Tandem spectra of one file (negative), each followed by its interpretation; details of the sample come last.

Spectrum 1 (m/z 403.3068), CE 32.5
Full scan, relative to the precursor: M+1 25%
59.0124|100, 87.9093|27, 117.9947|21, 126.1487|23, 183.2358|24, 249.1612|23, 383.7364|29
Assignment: Tentative composition C22H43O6-. Some main peaks are unassigned, so the spectrum may be mixed. RT 166 s.

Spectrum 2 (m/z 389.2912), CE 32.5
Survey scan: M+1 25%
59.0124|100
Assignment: Tentative composition C21H41O6-. RT 165 s.

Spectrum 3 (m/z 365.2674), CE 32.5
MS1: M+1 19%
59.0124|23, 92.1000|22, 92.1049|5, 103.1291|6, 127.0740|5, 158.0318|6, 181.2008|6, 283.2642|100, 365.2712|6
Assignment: Tentative composition C20H38NaO4-. Another ion of the same compound would help confirm this. RT 176 s.

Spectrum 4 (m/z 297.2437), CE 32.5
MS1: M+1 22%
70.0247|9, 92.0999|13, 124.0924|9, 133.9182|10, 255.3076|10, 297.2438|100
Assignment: Tentative composition C18H33O3-. RT 162 s.

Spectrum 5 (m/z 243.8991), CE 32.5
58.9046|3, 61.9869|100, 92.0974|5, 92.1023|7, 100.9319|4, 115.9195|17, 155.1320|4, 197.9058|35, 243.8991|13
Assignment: Reads as inorganic or metal-containing ion. This scan alone may not settle the call. RT 158 s.

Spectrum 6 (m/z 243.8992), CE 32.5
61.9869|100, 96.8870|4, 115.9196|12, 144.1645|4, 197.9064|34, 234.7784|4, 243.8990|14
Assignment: Reads as inorganic or metal-containing ion. This scan alone may not settle the call. RT 166 s.

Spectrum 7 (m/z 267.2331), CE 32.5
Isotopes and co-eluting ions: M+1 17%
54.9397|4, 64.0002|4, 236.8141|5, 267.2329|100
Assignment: Tentative composition C17H31O2-. RT 160 s.

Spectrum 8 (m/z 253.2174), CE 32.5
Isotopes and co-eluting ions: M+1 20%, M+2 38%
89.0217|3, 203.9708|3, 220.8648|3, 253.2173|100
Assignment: Tentative composition C16H29O2-. RT 161 s.

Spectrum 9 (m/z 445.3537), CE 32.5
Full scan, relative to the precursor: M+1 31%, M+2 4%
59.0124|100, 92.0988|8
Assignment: Tentative composition C25H49O6-. RT 174 s.

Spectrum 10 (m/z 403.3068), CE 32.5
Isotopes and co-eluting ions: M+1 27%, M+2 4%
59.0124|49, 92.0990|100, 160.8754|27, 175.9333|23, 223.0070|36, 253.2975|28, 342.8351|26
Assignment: Tentative composition C22H43O6-. This scan alone may not settle the call. Some main peaks are unassigned, so the spectrum may be mixed. RT 175 s.

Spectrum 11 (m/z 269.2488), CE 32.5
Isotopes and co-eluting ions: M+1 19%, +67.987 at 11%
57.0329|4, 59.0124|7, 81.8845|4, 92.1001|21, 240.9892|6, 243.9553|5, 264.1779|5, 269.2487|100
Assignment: Tentative composition C17H33O2-. RT 177 s.

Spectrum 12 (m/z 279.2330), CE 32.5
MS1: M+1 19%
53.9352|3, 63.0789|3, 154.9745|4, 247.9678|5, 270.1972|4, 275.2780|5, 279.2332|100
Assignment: Tentative composition C18H31O2-. RT 157 s.

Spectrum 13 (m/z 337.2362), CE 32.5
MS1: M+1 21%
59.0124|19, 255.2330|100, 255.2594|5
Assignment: Tentative composition C18H34NaO4-. Another ion of the same compound would help confirm this. RT 155 s.

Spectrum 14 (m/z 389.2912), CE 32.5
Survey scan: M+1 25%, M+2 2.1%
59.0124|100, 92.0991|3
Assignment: Tentative composition C21H41O6-. RT 174 s.

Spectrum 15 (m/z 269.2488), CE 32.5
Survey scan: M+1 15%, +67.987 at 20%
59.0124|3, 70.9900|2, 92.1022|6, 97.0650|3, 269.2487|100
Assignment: Ion formula C17H33O2-; adduct and structure open. RT 168 s.

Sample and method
Organism: Homo sapiens
Mass spectrometer: Thermo Q Exactive Orbitrap
Preparation in this study: Frozen cell pellets extracted with cold methanol (2 million cells/mL), vortexed 30 min at 4 C, centrifuged. Reversed-phase C18 UHPLC on Q Exactive Orbitrap, positive and negative ion modes, full MS 125-1500 m/z plus top 10 MS2.
Strain: A375
Material: melanoma cells
Method: negative ion mode, C18 reversed phase
Extract: methanol
Sample: chromatography: Reversed phase; Phenomenex Kinetex C18 (30 x 2.1mm,1.7 um)
Data set: Ranolazine induced metabolic rewiring improves melanoma responses to targeted therapy and immunotherapy - lipidomics
